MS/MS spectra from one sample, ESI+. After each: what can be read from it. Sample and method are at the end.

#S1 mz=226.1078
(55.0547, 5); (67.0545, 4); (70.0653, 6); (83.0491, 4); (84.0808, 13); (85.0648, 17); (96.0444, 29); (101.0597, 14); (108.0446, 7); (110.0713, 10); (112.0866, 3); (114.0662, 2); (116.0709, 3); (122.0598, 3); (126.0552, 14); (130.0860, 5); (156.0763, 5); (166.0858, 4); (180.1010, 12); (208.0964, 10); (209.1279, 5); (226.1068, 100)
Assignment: Mass differences fit H2O to 208.0964, C2H4O2 to 166.0858. Fragment formulas: 126.0552 C6H8NO2+, 101.0597 C5H9O2+, 96.0444 C5H6NO+, 85.0648 C5H9O+. C11H16NO4+; most likely C11H15NO4 as [M+H]+. No structure assigned. Observed at 0.4 min.

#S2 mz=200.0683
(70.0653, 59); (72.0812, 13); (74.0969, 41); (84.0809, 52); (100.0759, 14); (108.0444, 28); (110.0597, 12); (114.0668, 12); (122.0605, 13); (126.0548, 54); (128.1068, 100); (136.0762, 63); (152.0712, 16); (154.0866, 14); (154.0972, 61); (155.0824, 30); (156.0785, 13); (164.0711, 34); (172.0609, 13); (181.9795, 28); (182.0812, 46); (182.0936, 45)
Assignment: Mass differences fit CO2 to 156.0785, C3H2O3 to 114.0668. The ion is C7H15KNO3+. Another ion of the same compound would help confirm this. Observed at 0.3 min.

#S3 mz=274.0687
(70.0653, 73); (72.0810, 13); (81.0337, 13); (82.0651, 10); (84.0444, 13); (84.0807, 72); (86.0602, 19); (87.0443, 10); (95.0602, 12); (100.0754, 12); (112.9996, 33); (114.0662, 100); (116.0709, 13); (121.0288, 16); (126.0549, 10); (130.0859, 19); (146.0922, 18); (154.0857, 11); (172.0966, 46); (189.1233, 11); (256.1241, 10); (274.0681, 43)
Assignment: Best ion formula, uncertain: C9H17KNO6+. Another ion of the same compound would help confirm this. Observed at 0.3 min.

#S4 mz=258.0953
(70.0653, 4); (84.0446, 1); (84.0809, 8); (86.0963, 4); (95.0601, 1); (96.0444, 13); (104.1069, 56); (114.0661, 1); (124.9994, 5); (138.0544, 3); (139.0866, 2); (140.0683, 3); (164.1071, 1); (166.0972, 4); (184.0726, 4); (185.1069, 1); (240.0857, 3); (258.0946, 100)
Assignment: C9H17NNaO6+; most likely C9H17NO6 as [M+Na]+. No structure assigned. Another ion of the same compound would help confirm this. Observed at 0.4 min.

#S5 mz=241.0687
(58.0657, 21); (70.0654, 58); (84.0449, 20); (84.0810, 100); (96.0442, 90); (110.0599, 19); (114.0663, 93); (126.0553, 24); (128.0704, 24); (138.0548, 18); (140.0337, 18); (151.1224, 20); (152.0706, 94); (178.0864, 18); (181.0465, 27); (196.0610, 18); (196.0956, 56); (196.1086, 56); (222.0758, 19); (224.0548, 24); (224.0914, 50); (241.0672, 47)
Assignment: Mass differences fit C2H4O2 to 181.0465. Fragments with one fitting formula: 114.0663 C4H8N3O+, 96.0442 C5H6NO+, 84.0449 C4H6NO+, 70.0654 C4H8N+, 58.0657 C3H8N+. No formula scored well. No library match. Observed at 0.3 min.

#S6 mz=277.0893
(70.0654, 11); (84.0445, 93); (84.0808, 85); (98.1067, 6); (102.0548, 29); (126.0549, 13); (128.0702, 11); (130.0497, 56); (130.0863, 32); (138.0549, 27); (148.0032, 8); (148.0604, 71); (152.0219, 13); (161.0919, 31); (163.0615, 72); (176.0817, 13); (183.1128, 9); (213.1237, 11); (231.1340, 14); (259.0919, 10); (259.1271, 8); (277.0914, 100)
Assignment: Fragments with one fitting formula: 148.0604 C5H10NO4+, 130.0863 C6H12NO2+, 130.0497 C5H8NO3+, 84.0808 C5H10N+, 84.0445 C4H6NO+. No formula scored well. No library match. Observed at 0.3 min.

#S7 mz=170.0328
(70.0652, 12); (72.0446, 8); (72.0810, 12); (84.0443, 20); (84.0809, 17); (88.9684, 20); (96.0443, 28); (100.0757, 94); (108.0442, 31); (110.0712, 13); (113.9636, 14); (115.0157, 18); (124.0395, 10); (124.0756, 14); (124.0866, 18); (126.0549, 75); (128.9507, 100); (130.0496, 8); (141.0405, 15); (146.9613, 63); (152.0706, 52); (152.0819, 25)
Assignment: Likely inorganic or metal-containing ion. This scan alone may not settle the call. Observed at 0.3 min.

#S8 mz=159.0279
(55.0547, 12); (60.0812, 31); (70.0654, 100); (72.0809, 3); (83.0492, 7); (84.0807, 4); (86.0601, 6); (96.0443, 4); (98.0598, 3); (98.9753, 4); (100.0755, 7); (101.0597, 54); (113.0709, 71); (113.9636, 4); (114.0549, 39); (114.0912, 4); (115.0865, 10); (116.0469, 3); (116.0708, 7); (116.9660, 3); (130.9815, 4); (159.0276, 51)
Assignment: Best ion formula, uncertain: C5H4N4NaO+. Possibly formed in the source. Much of the strong signal is not assigned to this ion. Observed at 0.3 min.

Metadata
Source: Rattus
Instrument: Q Exactive
Preparation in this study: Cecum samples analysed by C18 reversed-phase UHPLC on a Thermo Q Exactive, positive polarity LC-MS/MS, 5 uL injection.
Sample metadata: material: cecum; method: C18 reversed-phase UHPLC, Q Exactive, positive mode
Title: SEED - Rat Cecum
Accession: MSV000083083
